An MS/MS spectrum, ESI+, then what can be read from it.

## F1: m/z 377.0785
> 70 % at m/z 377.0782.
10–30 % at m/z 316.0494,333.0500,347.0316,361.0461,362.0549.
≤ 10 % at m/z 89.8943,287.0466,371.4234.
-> Ion C19H18ClO6+, likely [M+H]+ of C19H17ClO6; structure open. Observed at 3.6 min.

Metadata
Organism: Solanum tuberosum
MS platform: Orbitrap
This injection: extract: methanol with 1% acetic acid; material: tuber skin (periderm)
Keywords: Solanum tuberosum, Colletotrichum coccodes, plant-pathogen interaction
